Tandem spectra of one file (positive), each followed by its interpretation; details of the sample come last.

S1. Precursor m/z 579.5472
25-100%: m/z 282.2815; 324.2911 [C20H38NO2+]; 310.3123 [C20H40NO+]; 299.3067 [C18H39N2O+]
0-25%: m/z 341.3158 [C20H41N2O2+]; 579.5469 [C36H71N2O3+ precursor]; 281.2942 [C18H37N2+]; 280.2615; 323.3048 [C20H39N2O+]; 297.2878; 325.2910; 309.3260 [C20H41N2+]; 342.3186; 327.3349; 295.2730 [C18H35N2O+]; 296.2654; 283.2781; 308.2985; 409.1712; 256.9813; 279.2780 [C18H35N2+]; 327.0917; 563.5487; 190.8987
Assignment: C36H71N2O3+; most likely C36H70N2O3 as [M+H]+. No structure assigned. A better scan would help confirm this. tR 10.2 min.
Chance of each structure for C36H70N2O3 [M+H]+: CCCCCCCCCCCCCCCC(=O)NCCN(C(C)=O)C(=O)CCCCCCCCCCCCCCC (in silico): 11% | none of these: 89%

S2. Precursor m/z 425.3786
25-100%: m/z 365.1916; 119.0859 [C9H11+]; 189.1642 [C14H21+]; 121.1009 [C9H13+]; 161.1323 [C12H17+]; 109.1009 [C8H13+]; 135.1155; 149.1320 [C11H17+]; 107.0864 [C8H11+]; 123.1174 [C9H15+]; 147.1162 [C11H15+]; 95.0868; 187.1475 [C14H19+]; 281.1382; 215.1801 [C16H23+]; 159.1189; 191.1813; 241.1978; 297.2579 [C22H33+]; 105.0714; 243.2125; 133.1009 [C10H13+]; 81.0700 [C6H9+]
0-25%: m/z 229.1925; 217.1980; 179.1411; 175.1487 [C13H19+]; 203.1799 [C15H23+]
Assignment: The ion is C30H49O+. Likely class: Prenol lipids. tR 7.8 min.
Chance of each structure: Protopanaxadiol, CC(C)=CCCC(C)(O)C1CCC2(C)C1C(O)CC1C3(C)CCC(O)C(C)(C)C3CCC12C as [M+H-2H2O]+: 7% | Lupenone, C=C(C)C1CCC2(C)CCC3(C)C(CCC4C5(C)CCC(=O)C(C)(C)C5CCC43C)C12 as [M+H]+: 5% | none of these: 88%

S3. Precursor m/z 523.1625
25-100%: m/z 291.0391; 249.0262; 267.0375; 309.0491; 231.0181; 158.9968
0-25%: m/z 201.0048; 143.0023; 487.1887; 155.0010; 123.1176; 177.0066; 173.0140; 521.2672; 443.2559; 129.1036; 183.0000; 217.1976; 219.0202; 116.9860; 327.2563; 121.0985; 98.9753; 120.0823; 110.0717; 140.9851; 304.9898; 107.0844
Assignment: Low-mass fragments fit 123.1176 C9H15+. tR 4.6 min.

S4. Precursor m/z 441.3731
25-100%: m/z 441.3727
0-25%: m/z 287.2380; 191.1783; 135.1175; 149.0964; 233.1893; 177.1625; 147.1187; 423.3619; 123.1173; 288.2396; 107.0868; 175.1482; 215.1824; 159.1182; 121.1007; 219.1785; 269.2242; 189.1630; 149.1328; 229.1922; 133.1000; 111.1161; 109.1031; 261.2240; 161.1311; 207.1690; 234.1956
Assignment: Likely 11-oxo-alpha-amyrin, CC1CCC2(C)CCC3(C)C(=CC(=O)C4C5(C)CCC(O)C(C)(C)C5CCC43C)C2C1C (C30H48O2, [M+H]+). tR 9.2 min.

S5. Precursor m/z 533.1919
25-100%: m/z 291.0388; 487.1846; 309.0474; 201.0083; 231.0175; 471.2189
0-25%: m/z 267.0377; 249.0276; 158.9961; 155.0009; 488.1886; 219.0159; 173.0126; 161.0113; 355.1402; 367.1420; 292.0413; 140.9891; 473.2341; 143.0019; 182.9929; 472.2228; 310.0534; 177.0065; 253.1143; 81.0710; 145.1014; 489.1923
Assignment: Losses from the precursor: CH2O2 to 487.1846. Low-mass fragments fit 145.1014 C11H13+. tR 4.6 min.

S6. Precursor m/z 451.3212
25-100%: m/z 295.2426 [C22H31+]; 161.1325 [C12H17+]; 159.1172 [C12H15+]; 173.1323 [C13H17+]; 147.1171 [C11H15+]; 435.3260; 121.1016 [C9H13+]; 227.1800 [C17H23+]; 119.0847 [C9H11+]; 133.1008 [C10H13+]; 311.2364 [C22H31O+]; 313.2527 [C22H33O+]; 215.1798 [C16H23+]; 171.1172 [C13H15+]; 229.1959 [C17H25+]; 187.1481 [C14H19+]; 185.1338; 213.1632 [C16H21+]; 201.1639 [C15H21+]; 145.1017 [C11H13+]; 107.0857 [C8H11+]; 175.1476 [C13H19+]; 135.1172 [C10H15+]; 241.1958 [C18H25+]; 95.0851 [C7H11+]; 109.1015 [C8H13+]; 199.1481 [C15H19+]; 214.1709 [C16H22+•]
Assignment: Tentative composition C30H43O3+. tR 8.1 min.

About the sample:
Species named by the depositors: Acinonyx jubatus
MS platform: maXis
Method: C18 positive ESI maXis
Project: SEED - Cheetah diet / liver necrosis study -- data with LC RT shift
